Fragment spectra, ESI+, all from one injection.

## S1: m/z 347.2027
163.0722 | 1000 (C6H7N6+ loss of C7H20O5)
164.0766 | 27
177.0878 | 147 (C7H9N6+ loss of C6H18O5)
207.0983 | 83
209.1139 | 97
239.1244 | 415
240.1271 | 26
283.1516 | 12
285.1658 | 15
315.1763 | 22
ID: [M+H]+ of C13H26N6O5; best candidate, uncertain: COCNc1nc(N(COC)COC)nc(N(COC)COC)n1. Likely class: Triazines. RT 227 s.
Ranked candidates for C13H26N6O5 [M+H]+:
COCNc1nc(N(COC)COC)nc(N(COC)COC)n1: 0.69
something else: 0.31

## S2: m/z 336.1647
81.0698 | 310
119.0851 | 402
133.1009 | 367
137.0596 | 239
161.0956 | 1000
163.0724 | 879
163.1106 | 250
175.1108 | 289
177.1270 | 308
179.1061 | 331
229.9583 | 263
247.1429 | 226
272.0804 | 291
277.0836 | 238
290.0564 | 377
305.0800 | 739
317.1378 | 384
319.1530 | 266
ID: Fragments with one fitting formula: 137.0596 C8H9O2+, 133.1009 C10H13+, 119.0851 C9H11+, 81.0698 C6H9+. No formula scored well. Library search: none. RT 228 s.

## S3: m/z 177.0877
55.0293 | 20 (C2H3N2+ loss of C5H6N4)
58.0652 | 25
69.0446 | 204 (C3H5N2+ loss of C4H4N4)
82.0397 | 25 (C3H4N3+ loss of C4H5N3)
91.0540 | 22
96.0553 | 140 (C4H6N3+ loss of C3H3N3)
117.0331 | 47
119.0488 | 63
123.0662 | 43 (C5H7N4+ loss of C2H2N2)
130.0647 | 19
135.0438 | 17
136.0616 | 18 (C5H6N5+ loss of C2H3N)
145.0280 | 202
148.0614 | 33 (C6H6N5+ loss of CH3N)
149.0591 | 43
150.0771 | 23 (C6H8N5+ loss of HCN)
161.0592 | 31
177.0878 | 1000 (C7H9N6+ precursor)
ID: Ion formula probably C7H9N6+. RT 230 s.

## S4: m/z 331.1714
81.0698 | 15
95.0853 | 10
109.1009 | 12
116.1066 | 18
123.1163 | 16
151.0725 | 16
163.0722 | 1000 (C6H7N6+ loss of C6H16O5)
164.0767 | 32
177.0878 | 499 (C7H9N6+ loss of C5H14O5)
178.0919 | 22
193.0821 | 10
207.0983 | 283
208.1015 | 15
225.1088 | 91 (C8H13N6O2+ loss of C4H10O3)
239.1243 | 51 (C9H15N6O2+ loss of C3H8O3)
269.1351 | 35
ID: Ion formula probably C12H23N6O5+. RT 230 s.
Ranked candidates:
COCN(COC)c1nc(NC=O)nc(N(COC)COC)n1 as [M+H]+: 0.08
COCN(CO)c1nc(N(CO)COC)nc(N(CO)COC)n1 as [M+H-H2O]+: 0.06
COCN(CO)c1nc(N(CO)CO)nc(N(COC)COC)n1 as [M+H-H2O]+: 0.03
something else: 0.83

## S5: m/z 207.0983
69.0446 | 74
84.9595 | 193
96.0554 | 47
102.9700 | 52
120.0804 | 20
120.9805 | 26
123.0661 | 17
125.9858 | 35
135.0437 | 17
143.9964 | 109
147.0435 | 18
162.0069 | 15
163.1226 | 22
167.0125 | 22
177.0878 | 1000 (C9H14NaO2+ loss of CH2O)
178.0917 | 41
189.1385 | 118
207.1006 | 18 (C10H16NaO3+ precursor)
ID: Ion formula probably C10H16NaO3+. This scan alone may not settle the call. RT 231 s.

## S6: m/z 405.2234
81.0696 | 8
147.0437 | 20 (C9H7O2+)
151.0724 | 6
163.0356 | 29 (C7H8NaO3+)
163.0724 | 7
167.0699 | 21 (C9H11O3+)
177.0539 | 16
177.0879 | 8
181.0490 | 16
247.1661 | 404 (C14H24NaO2+ loss of C7H10O4)
248.1698 | 44
265.1771 | 17 (C14H26NaO3+ loss of C7H8O3)
319.0807 | 16
320.0834 | 20
359.2177 | 19 (C20H32NaO4+ loss of CH2O2)
375.1766 | 6
387.2135 | 77 (C21H32NaO5+ loss of H2O)
405.2237 | 1000 (C21H34NaO6+ precursor)
ID: Ion C21H34NaO6+, likely [M+Na]+ of C21H34O6; structure open. Likely class: Prenol lipids. RT 232 s.
Ranked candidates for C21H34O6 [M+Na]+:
BCA 6, CC(CCC(O)C(C)(C)O)C1=CCC(C)(O)C1CC1=C(O)C(O)CCC1=O: 0.10
Bicycloalternarene B, CC(=CCCC(C)(O)C1CC2=C(CCC(O)C2=O)O1)CCC(O)C(C)(C)O: 0.05
Bicycloalternarene A, CC(C)=CCCC(C)(O)C(O)CCC(C)(O)C1CC2=C(CCC(O)C2=O)O1: 0.04
something else: 0.81

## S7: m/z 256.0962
110.0597 | 219 (C6H8NO+ loss of C9H6O2)
119.0488 | 26
121.0645 | 54 (C8H9O+ loss of C7H5NO2)
136.0391 | 18
147.0436 | 1000 (C9H7O2+ loss of C6H7NO)
148.0469 | 45
163.0721 | 32
197.0590 | 11
211.0739 | 11
214.0853 | 12
229.0847 | 27
239.0691 | 12
256.0959 | 412 (C15H14NO3+ precursor)
ID: [M+H]+ of C15H13NO3; a weak lead is N-(3-hydroxyphenyl)-3-(4-hydroxyphenyl)prop-2-enamide, O=C(C=Cc1ccc(O)cc1)Nc1cccc(O)c1 or something close to it. Likely class: Cinnamic acids and derivatives. RT 233 s.
Ranked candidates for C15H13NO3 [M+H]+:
N,3-bis(4-hydroxyphenyl)prop-2-enamide, O=C(C=Cc1ccc(O)cc1)Nc1ccc(O)cc1: 0.18
N-(3-hydroxyphenyl)-3-(4-hydroxyphenyl)prop-2-enamide, O=C(C=Cc1ccc(O)cc1)Nc1cccc(O)c1: 0.04
something else: 0.78

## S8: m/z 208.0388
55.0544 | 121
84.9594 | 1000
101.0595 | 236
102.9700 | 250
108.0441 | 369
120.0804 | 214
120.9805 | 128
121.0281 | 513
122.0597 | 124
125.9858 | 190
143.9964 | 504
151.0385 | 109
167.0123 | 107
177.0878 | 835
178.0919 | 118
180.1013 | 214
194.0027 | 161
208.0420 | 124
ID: Fragments with one fitting formula: 101.0595 C5H9O2+, 55.0544 C4H7+. No formula scored well. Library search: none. RT 233 s.

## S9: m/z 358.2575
62.0601 | 56 (C2H8NO+)
81.0697 | 54 (C6H9+)
84.0806 | 32
95.0487 | 16
101.0231 | 52 (C4H5O3+)
102.0911 | 1000 (C5H12NO+)
103.0943 | 30
123.1165 | 179 (C9H15+)
128.1066 | 39
144.0804 | 28
151.0385 | 65 (C8H7O3+)
175.0963 | 18
177.0878 | 77
184.1692 | 24
207.0982 | 41
272.0800 | 13
341.1008 | 31
358.2576 | 441 (C19H36NO5+ precursor)
ID: Ion formula probably C19H36NO5+. RT 234 s.
Ranked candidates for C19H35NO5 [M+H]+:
CCCCOC(=O)CCC(=O)OC1CC(C)(C)N(CCO)C(C)(C)C1 (in silico): 0.12
something else: 0.88

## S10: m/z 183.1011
55.0544 | 45 (C4H7+ loss of C6H8O3)
57.0700 | 55 (C4H9+ loss of C6H6O3)
67.0542 | 33 (C5H7+ loss of C5H8O3)
72.0806 | 211
83.0489 | 40 (C5H7O+ loss of C5H8O2)
95.0489 | 66 (C6H7O+ loss of C4H8O2)
100.0754 | 151
111.0438 | 101 (C6H7O2+ loss of C4H8O)
113.9634 | 101
123.0437 | 182 (C7H7O2+ loss of C3H8O)
123.0800 | 36 (C8H11O+ loss of C2H4O2)
125.0594 | 86 (C7H9O2+ loss of C3H6O)
131.9740 | 49
139.0750 | 103 (C8H11O2+ loss of C2H4O)
159.9686 | 33
165.0905 | 97 (C10H13O2+ loss of H2O)
167.0698 | 60 (C9H11O3+ loss of CH4)
183.1011 | 1000 (C10H15O3+ precursor)
ID: Ion formula C10H15O3+; adduct and structure open. RT 234 s.

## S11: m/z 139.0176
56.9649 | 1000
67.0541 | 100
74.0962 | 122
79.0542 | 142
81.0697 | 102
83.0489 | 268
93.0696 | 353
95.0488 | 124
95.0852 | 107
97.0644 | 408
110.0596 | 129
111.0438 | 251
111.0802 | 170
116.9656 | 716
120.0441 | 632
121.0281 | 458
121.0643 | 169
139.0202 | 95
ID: Probably not a sample metabolite as such: calcium adduct ion, CaC4H7N2O+. This scan alone may not settle the call. RT 235 s.

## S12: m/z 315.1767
55.0295 | 14
86.0961 | 16
102.0911 | 15
121.0644 | 18
145.0279 | 12
163.0722 | 1000 (C6H7N6+ loss of C6H16O4)
164.0769 | 26
165.0656 | 13
177.0550 | 57
177.0878 | 644
178.0920 | 27
207.0983 | 230
208.1017 | 12
209.1140 | 79 (C8H13N6O+ loss of C4H10O3)
239.1244 | 133 (C9H15N6O2+ loss of C3H8O2)
253.1399 | 34
274.9983 | 13
283.1509 | 21
ID: Ion formula probably C12H23N6O4+. Another ion of the same compound would help confirm this. RT 236 s.

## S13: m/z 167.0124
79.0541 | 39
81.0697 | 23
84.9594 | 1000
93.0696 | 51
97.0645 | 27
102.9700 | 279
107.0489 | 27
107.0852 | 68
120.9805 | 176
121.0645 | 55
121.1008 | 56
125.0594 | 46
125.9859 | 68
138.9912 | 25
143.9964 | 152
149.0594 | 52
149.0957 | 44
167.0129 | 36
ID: Reads as inorganic or metal-containing ion. RT 238 s.

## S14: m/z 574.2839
81.0696 | 176 (C6H9+)
84.0805 | 146 (C5H10N+)
99.0437 | 184 (C5H7O2+)
102.0911 | 128 (C5H12NO+)
115.0386 | 139 (C5H7O3+)
123.1164 | 471 (C9H15+)
145.0491 | 48 (C6H9O4+)
159.0647 | 981 (C7H11O4+)
160.0681 | 42
176.0913 | 46 (C7H14NO4+)
216.1223 | 1000 (C10H18NO4+)
217.1256 | 65
242.1378 | 55 (C12H20NO4+)
320.1322 | 38
360.1639 | 622 (C16H26NO8+)
361.1677 | 62
386.1798 | 36
574.2838 | 253 (C27H44NO12+ precursor)
ID: Ion formula probably C27H44NO12+. RT 238 s.

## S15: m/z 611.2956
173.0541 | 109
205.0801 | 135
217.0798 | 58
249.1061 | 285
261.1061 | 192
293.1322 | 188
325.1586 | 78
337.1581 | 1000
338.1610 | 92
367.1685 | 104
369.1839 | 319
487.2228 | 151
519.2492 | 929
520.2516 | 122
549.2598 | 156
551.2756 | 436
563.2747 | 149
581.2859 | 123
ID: Neutral losses: CH2O to 581.2859, C2H4O2 to 551.2756. No formula scored well. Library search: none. RT 238 s.

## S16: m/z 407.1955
95.0488 | 9
106.0284 | 18
107.0488 | 59 (C7H7O+)
123.0549 | 309 (C6H7N2O+)
124.0586 | 10
135.0800 | 501 (C9H11O+)
136.0627 | 70 (C7H8N2O+•)
136.0835 | 27
163.0721 | 13
167.0571 | 17
177.0878 | 40
179.0810 | 58 (C9H11N2O2+)
180.0882 | 10
207.0982 | 35
241.1214 | 22 (C16H17O2+ loss of C8H10N2O2)
267.1375 | 7
283.1505 | 14
407.1949 | 1000 (C24H27N2O4+ precursor)
ID: Ion formula probably C24H27N2O4+. RT 239 s.
Ranked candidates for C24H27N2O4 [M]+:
CC(C)(c1ccc(O)cc1)c1ccc(OCC(O)C[n+]2cccc(C(N)=O)c2)cc1 (in silico): 0.15
something else: 0.85

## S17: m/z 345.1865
102.0910 | 12
137.0592 | 12
163.0721 | 402 (C6H7N6+ loss of C7H18O5)
164.0764 | 13
165.0881 | 10
177.0547 | 31
177.0877 | 1000 (C7H9N6+ loss of C6H16O5)
178.0918 | 42
207.0982 | 599
208.1015 | 27
239.1244 | 68 (C9H15N6O2+ loss of C4H10O3)
253.1398 | 44 (C10H17N6O2+ loss of C3H8O3)
269.1345 | 33
283.1504 | 51 (C11H19N6O3+ loss of C2H6O2)
ID: Ion formula probably C13H25N6O5+. Another ion of the same compound would help confirm this. RT 240 s.

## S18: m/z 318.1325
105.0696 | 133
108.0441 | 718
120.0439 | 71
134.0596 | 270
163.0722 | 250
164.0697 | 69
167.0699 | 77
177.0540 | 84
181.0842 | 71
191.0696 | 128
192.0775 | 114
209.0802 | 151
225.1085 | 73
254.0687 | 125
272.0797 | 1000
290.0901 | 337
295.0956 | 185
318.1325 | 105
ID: Ion formula probably C17H20NO5+. This spectrum alone may not be enough to confirm it. Much of the strong signal is not assigned to this ion. RT 241 s.

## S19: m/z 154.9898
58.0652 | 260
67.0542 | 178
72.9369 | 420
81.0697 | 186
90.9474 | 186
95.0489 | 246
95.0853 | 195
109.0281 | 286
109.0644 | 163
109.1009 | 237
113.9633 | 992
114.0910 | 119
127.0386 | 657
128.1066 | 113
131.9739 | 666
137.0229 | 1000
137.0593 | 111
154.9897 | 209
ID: Probably not a sample metabolite as such: iron adduct ion, FeC4H7N2O+. RT 242 s.

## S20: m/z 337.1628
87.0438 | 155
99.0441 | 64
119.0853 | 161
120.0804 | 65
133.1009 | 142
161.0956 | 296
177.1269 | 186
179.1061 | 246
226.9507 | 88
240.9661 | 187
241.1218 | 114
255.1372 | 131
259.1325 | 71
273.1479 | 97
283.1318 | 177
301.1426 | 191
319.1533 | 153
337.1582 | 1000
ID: Neutral losses: H2O to 319.1533, 2 H2O to 301.1426, 3 H2O to 283.1318, CH2O2 + H2O to 273.1479. Ranked ion formulas (unconfirmed): C18H25O6+ (83% of fragment height). The first would be C18H24O6 as [M+H]+. Assuming C18H25O6+: assigned ions: 319.1533 C18H23O5+, 301.1426 C18H21O4+, 283.1318 C18H19O3+, 273.1479 C17H21O3+, 259.1325 C16H19O3+, 255.1372 C17H19O2+, 241.1218 C16H17O2+, 179.1061 C11H15O2+, 177.1269 C12H17O+, 161.0956 C11H13O+, 133.1009 C10H13+, 119.0853 C9H11+, 99.0441 C5H7O2+, 87.0438 C4H7O2+. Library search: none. RT 242 s.

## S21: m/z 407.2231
123.0549 | 117 (C6H7N2O+)
135.0800 | 179 (C9H11O+)
136.0628 | 29
163.0721 | 445 (C6H7N6+)
177.0877 | 1000 (C7H9N6+)
178.0916 | 33
179.0806 | 25
207.0982 | 999 (C8H11N6O+)
208.1017 | 44
239.1244 | 148
253.1400 | 121
269.1349 | 280
283.1504 | 298
284.1533 | 26
287.1450 | 25
301.1610 | 59 (C11H21N6O4+ loss of C4H10O3)
315.1765 | 24
345.1865 | 27
ID: Ion C15H31N6O7+, likely [M+H]+ of C15H30N6O7; structure open. RT 242 s.
Ranked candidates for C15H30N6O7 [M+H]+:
COCOCN(COC)c1nc(N(CO)COC)nc(N(COC)COC)n1: 0.49
something else: 0.51

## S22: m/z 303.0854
113.0593 | 247 (C6H9O2+ loss of C10H6O4)
144.0566 | 28
155.0486 | 29
159.0801 | 19
183.0435 | 321 (C12H7O2+ loss of C4H8O4)
184.0475 | 27
187.0748 | 135 (C12H11O2+ loss of C4H4O4)
200.0463 | 60
215.0696 | 1000 (C13H11O3+ loss of C3H4O3)
216.0730 | 87
231.0645 | 22
232.0723 | 32
243.0643 | 23
247.0956 | 137 (C14H15O4+ loss of C2O2)
257.0799 | 20
261.0748 | 24
275.0909 | 31
303.0845 | 181 (C16H15O6+ precursor)
ID: [M+H]+ of C16H14O6; a weak lead is COc1cc(C=O)cc(-c2cc(C=O)cc(OC)c2O)c1O or something close to it. RT 242 s.
Ranked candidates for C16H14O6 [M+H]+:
COc1cc(C=O)cc(-c2cc(C=O)cc(OC)c2O)c1O: 0.42
something else: 0.58

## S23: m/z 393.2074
57.0702 | 64 (C4H9+)
71.0854 | 70 (C5H11+)
149.0230 | 459 (C8H5O3+)
150.0263 | 251
163.0722 | 983 (C6H7N6+)
177.0543 | 39
177.0878 | 765 (C7H9N6+)
207.0984 | 1000 (C8H11N6O+ loss of C6H18O6)
208.1027 | 55
225.1086 | 147
239.1246 | 215
253.1401 | 43
255.1191 | 39
268.1802 | 39
269.1351 | 394
283.1510 | 65 (C11H19N6O3+ loss of C3H10O4)
287.1445 | 62 (C10H19N6O4+ loss of C4H10O3)
301.1612 | 48 (C11H21N6O4+ loss of C3H8O3)
ID: [M+H]+ of C14H28N6O7; a weak lead is COCOCN(CO)c1nc(N(CO)COC)nc(N(COC)COC)n1 or something close to it. RT 243 s.
Ranked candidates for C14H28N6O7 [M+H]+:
COCOCN(CO)c1nc(N(CO)COC)nc(N(COC)COC)n1: 0.33
something else: 0.67

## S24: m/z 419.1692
107.0491 | 58 (C7H7O+)
161.0592 | 128 (C10H9O2+)
163.0728 | 82
167.0698 | 506 (C9H11O3+)
173.0595 | 55 (C11H9O2+)
181.0489 | 109 (C9H9O4+)
187.0748 | 53 (C12H11O2+)
205.0852 | 94 (C12H13O3+)
217.0851 | 107 (C13H13O3+)
247.0960 | 94 (C14H15O4+ loss of C8H12O4)
315.0851 | 654 (C17H15O6+ loss of C5H12O2)
316.0883 | 86
330.1086 | 1000 (C18H18O6+•)
331.1130 | 152
343.1142 | 76
363.1113 | 51
383.1473 | 96 (C22H23O6+ loss of 2 H2O)
419.1692 | 633 (C22H27O8+ precursor)
ID: [M+H]+ of C22H26O8; best candidate, uncertain: syringaresinol, COc1cc(C2OCC3C(c4cc(OC)c(O)c(OC)c4)OCC23)cc(OC)c1O. RT 243 s.
Ranked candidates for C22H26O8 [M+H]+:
syringaresinol, COc1cc(C2OCC3C(c4cc(OC)c(O)c(OC)c4)OCC23)cc(OC)c1O: 0.65
something else: 0.35

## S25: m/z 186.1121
57.0700 | 1000 (C4H9+ loss of C5H7NO3)
67.0541 | 78 (C5H7+ loss of C4H9NO3)
81.0697 | 234 (C6H9+ loss of C3H7NO3)
85.0282 | 483 (C4H5O2+ loss of C5H11NO)
85.0645 | 132 (C5H9O+ loss of C4H7NO2)
93.0696 | 119 (C7H9+ loss of C2H7NO3)
102.0547 | 854 (C4H8NO2+ loss of C5H8O)
102.0911 | 902 (C5H12NO+ loss of C4H4O2)
117.0331 | 121
121.1008 | 141
123.0800 | 109 (C8H11O+ loss of CH5NO2)
123.1165 | 96
126.0628 | 68
140.0791 | 91
144.0803 | 234
145.0280 | 612
158.0595 | 102
167.1062 | 74
ID: Ion C9H16NO3+, likely [M+H]+ of C9H15NO3; structure open. RT 244 s.

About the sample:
MS platform: Q Exactive
Preparation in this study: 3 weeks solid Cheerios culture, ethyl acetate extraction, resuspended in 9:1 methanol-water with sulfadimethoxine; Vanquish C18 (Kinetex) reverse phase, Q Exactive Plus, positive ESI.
Time: 3 weeks
Run type: medium control
Method: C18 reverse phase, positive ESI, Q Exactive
Material: fungal culture extract
Extract: ethyl acetate
Dataset: Chemical and Genetic Fungal Diversity
